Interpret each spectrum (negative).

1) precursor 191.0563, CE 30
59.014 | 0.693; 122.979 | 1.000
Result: The ion is C7H11O6-. This scan alone may not settle the call. Much of the strong signal is not assigned to this ion. Retention 6.2 min.

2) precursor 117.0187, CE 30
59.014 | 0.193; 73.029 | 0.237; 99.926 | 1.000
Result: The ion is C4H5O4-. Much of the strong signal is not assigned to this ion. The spectrum may be mixed. Retention 6.2 min.

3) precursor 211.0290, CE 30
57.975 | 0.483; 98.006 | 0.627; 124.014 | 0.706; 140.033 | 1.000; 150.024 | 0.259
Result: Ion C7H7N4O2S-, likely [M-H]- of C7H8N4O2S; structure open. Confidence 0.80. Retention 6.2 min.
Peaks:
57.975 CNS- loss of C6H7N3O2
98.006 C4H4NS- loss of C3H3N3O2
124.014 C4H2N3O2- loss of C3H5NS

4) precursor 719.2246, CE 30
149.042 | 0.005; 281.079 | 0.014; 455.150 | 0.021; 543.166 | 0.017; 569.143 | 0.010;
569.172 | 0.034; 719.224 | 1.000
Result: Tentative composition C27H43O22-. This scan alone may not settle the call. Confidence 0.78. Retention 6.2 min.
Peaks:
281.079 C17H13O4-
543.166 C24H31O14- loss of C3H12O8
569.172 C22H33O17- loss of C5H10O5
719.224 C27H43O22- (precursor)
Possible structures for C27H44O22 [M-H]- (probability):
0.12 CC(C)C1OC(COC2OC(CO)C(O)C(OC3OC(C(=O)O)C(O)C(O)C3O)C2O)C(O)C(OC2OC(C(=O)O)C(O)C(O)C2O)C1O
0.88 other

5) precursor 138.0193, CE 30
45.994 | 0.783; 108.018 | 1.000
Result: The ion is C6H4NO3-. This scan alone may not settle the call. Much of the strong signal is not assigned to this ion. Retention 6.1 min.

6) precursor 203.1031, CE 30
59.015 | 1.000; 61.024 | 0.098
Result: The ion is C8H15N2O4-. This scan alone may not settle the call. Confidence 0.91. The spectrum may be mixed. Retention 6.1 min.
Peaks:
59.015 C2H3O2- loss of C6H12N2O2

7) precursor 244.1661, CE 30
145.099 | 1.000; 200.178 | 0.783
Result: The ion is C11H22N3O3-. Class: Carboxylic acids and derivatives. Confidence 0.96. Retention 6.2 min.
Peaks:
145.099 C6H13N2O2- loss of C5H9NO

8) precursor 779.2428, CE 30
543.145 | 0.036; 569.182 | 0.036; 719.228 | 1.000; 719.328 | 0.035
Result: Tentative composition C29H47O24-. Another ion of the same compound would help confirm this. Confidence 0.53. Retention 6.2 min.
Peaks:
719.228 C27H43O22- loss of C2H4O2

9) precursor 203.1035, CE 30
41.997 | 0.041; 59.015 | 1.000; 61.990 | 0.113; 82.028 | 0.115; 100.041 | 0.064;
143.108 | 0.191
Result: Tentative composition C8H15N2O4-. This scan alone may not settle the call. Confidence 0.87. The spectrum may be mixed. Retention 6.2 min.
Peaks:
41.997 CNO- loss of C7H15NO3
59.015 C2H3O2- loss of C6H12N2O2
100.041 C4H6NO2- loss of C4H9NO2

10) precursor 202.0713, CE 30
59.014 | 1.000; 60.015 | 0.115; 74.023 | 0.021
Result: Ion C8H12NO5-, likely [M-H]- of C8H13NO5; structure open. This scan alone may not settle the call. Confidence 0.73. The spectrum may be mixed. Retention 6.2 min.
Peaks:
59.014 C2H3O2- loss of C6H9NO3

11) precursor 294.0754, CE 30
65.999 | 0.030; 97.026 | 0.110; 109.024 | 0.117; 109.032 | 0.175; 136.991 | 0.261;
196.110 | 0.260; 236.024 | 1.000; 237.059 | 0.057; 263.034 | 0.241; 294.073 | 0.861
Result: Losses from the precursor: CH5N to 263.034. Ranked ion formulas (unconfirmed): C9H16N3O6S- 0.24. Retention 6.2 min.

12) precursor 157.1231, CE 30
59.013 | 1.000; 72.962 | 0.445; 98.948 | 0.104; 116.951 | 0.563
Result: Ion C9H17O2-, likely [M-H]- of C9H18O2; structure open. Much of the strong signal is not assigned to this ion. The spectrum may be mixed. Retention 6.1 min.

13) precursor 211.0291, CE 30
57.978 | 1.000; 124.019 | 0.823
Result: The ion is C7H7N4O2S-. This scan alone may not settle the call. Much of the strong signal is not assigned to this ion. Retention 6.2 min.

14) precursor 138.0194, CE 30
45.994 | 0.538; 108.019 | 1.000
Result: The ion is C6H4NO3-. This scan alone may not settle the call. Much of the strong signal is not assigned to this ion. Retention 6.2 min.

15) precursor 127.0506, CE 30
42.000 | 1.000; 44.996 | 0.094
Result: The ion is C5H7N2O2-. This scan alone may not settle the call. Much of the strong signal is not assigned to this ion. Retention 6.2 min.

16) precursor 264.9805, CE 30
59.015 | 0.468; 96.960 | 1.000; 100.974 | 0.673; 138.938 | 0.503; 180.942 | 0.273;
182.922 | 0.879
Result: Reads as inorganic or metal-containing ion. Confidence 0.80. The spectrum may be mixed. Retention 6.1 min.

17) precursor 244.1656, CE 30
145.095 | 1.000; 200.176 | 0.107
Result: The ion is C11H22N3O3-. This scan alone may not settle the call. Much of the strong signal is not assigned to this ion. Retention 6.2 min.

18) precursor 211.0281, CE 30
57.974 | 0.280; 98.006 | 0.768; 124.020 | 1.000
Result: Ion C7H7N4O2S-, likely [M-H]- of C7H8N4O2S; structure open. This scan alone may not settle the call. Confidence 0.81. Retention 6.1 min.
Peaks:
57.974 CNS- loss of C6H7N3O2
98.006 C4H4NS- loss of C3H3N3O2

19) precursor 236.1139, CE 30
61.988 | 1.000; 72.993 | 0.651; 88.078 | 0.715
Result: Tentative composition C9H18NO6-. Confidence 0.83. Retention 6.2 min.
Peaks:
72.993 C2HO3- loss of C7H17NO3
88.078 C4H10NO- loss of C5H8O5

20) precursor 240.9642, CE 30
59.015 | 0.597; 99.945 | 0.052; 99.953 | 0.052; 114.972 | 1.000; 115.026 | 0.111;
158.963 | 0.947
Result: Likely iron adduct ion: FeC4H9O8-. Confidence 0.50. Retention 6.1 min.

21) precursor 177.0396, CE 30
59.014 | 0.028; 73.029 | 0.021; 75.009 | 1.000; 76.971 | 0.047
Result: Low-mass fragments fit 75.009 C2H3O3-. Ranked ion formulas (unconfirmed): C6H9O6- 0.65. Top candidate: [M-H]- of C6H10O6. Retention 6.2 min.

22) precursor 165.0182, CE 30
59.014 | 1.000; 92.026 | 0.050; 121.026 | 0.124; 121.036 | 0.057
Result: Tentative composition C8H5O4-. The spectrum may be mixed. Retention 6.1 min.

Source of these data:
MS platform: ABI Sciex 6600 TripleTOF
Preparation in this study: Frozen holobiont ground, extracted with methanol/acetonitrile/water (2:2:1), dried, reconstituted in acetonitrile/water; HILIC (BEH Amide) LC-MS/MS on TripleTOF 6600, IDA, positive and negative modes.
Run type: pooled QC
Method: HILIC, negative mode
Sample metadata: chromatography: HILIC; ACQUITY UPLC BEH Amide (100 x 2.1mm,1.7um); sample source: holobiont; material: Holobiont
Title: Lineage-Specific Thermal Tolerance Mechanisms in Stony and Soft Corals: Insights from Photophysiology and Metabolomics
